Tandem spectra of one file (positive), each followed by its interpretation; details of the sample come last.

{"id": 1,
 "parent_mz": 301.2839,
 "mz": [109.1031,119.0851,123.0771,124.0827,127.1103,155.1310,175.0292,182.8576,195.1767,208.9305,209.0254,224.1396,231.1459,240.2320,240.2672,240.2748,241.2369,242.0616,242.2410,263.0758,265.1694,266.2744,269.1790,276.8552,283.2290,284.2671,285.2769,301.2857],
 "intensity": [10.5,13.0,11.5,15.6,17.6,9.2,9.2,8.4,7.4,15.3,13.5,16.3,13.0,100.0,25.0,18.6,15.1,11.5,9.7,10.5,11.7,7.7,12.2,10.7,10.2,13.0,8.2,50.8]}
Best ion formula, uncertain: C17H37N2O2+. A better scan would help confirm this. Eluted at 4.9 min.

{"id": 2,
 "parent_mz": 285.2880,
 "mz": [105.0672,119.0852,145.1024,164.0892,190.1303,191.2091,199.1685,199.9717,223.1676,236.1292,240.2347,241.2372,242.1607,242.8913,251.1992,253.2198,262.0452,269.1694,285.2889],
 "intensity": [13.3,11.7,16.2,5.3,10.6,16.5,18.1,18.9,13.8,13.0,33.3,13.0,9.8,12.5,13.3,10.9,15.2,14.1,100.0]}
Ion formula C17H37N2O+; adduct and structure open. A better scan would help confirm this. Some main peaks are unassigned, so the spectrum may be mixed. Eluted at 4.9 min.

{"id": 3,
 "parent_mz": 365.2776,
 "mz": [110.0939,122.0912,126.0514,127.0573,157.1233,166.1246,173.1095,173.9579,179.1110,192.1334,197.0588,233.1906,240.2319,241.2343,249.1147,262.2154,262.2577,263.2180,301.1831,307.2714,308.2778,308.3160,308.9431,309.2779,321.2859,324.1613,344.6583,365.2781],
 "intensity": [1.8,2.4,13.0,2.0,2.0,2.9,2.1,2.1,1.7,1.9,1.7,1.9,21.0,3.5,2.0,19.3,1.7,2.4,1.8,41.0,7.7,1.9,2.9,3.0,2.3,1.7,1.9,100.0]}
Fragment formulas: 240.2319 C15H30NO+, 126.0514 C4H9NNaO2+. Likely Lauramidopropyl betaine, CCCCCCCCCCCC(=O)NCCC[N+](C)(C)CC(=O)[O-] or a close isomer (C19H38N2O3, [M+Na]+). Likely class: Carboxylic acids and derivatives. Confidence 0.88. Eluted at 4.8 min.
Possible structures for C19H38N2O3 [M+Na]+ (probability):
  Lauramidopropyl betaine, CCCCCCCCCCCC(=O)NCCC[N+](C)(C)CC(=O)[O-] 0.88
  none of these 0.12

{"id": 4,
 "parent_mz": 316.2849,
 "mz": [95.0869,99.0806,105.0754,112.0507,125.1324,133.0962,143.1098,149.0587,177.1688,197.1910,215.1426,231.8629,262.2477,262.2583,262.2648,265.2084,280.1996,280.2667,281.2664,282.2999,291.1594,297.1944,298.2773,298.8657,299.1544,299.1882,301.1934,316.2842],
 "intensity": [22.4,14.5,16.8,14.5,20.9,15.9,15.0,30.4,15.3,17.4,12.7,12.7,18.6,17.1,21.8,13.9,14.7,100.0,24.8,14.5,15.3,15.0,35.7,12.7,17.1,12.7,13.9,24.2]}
Fragments: 197.1910 C13H25O+, 125.1324 C9H17+, 95.0869 C7H11+. Best ion formula, uncertain: C18H38NO3+. Some main peaks are unassigned, so the spectrum may be mixed. Eluted at 4.9 min.

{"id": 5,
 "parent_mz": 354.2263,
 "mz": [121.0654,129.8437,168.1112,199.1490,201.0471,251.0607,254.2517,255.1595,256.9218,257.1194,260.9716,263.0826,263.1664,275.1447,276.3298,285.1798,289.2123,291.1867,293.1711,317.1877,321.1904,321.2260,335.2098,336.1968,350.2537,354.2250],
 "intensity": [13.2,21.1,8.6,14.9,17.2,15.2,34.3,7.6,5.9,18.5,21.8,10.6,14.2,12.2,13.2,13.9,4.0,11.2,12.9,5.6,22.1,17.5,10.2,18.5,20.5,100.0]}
Ion formula C17H33NNaO5+; adduct and structure open. Another ion of the same compound would help confirm this. Eluted at 5.1 min.

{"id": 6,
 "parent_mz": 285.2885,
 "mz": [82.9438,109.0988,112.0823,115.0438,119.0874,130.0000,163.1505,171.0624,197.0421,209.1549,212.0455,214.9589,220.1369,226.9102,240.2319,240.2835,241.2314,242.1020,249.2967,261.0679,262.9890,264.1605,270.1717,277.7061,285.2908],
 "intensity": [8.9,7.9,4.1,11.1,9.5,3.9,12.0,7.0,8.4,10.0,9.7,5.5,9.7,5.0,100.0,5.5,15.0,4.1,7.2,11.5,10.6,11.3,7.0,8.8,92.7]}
Ion C17H37N2O+, likely [M+H]+ of C17H36N2O; structure open. A better scan would help confirm this. Confidence 0.77. Eluted at 4.8 min.
Possible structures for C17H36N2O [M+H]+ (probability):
  N-[3-(Dimethylamino)propyl]dodecanamide, CCCCCCCCCCCC(=O)NCCCN(C)C 0.15
  none of these 0.85

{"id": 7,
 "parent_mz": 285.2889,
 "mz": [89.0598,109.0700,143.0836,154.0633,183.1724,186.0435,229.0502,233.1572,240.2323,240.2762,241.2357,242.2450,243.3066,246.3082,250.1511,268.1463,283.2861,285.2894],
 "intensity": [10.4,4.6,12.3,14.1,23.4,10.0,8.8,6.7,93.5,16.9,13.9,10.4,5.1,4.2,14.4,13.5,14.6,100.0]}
Ion formula C17H37N2O+; adduct and structure open. A better scan would help confirm this. Eluted at 4.9 min.

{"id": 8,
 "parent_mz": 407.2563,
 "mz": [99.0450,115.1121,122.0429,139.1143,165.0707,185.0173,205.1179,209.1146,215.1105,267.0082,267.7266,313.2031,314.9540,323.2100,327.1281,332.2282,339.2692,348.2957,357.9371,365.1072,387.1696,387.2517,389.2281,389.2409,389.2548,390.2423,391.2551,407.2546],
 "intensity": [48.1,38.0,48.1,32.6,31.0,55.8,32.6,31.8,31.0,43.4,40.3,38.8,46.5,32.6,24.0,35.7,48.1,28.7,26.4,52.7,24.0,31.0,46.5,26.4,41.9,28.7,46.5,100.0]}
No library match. No confident formula. Mass differences fit HF to 387.2517. By mass alone: 99.0450 C5H7O2+. Eluted at 5.0 min.

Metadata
Sample origin: Homo sapiens
Mass spectrometer: maXis
Study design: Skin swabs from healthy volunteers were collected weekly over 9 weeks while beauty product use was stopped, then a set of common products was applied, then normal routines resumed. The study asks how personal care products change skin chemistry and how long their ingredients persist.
Material: skin swab, Face
Time: week 5.5
Clinical group: healthy
Method: C18 positive ESI, maXis Q-TOF
Treatment: common beauty products applied
Project: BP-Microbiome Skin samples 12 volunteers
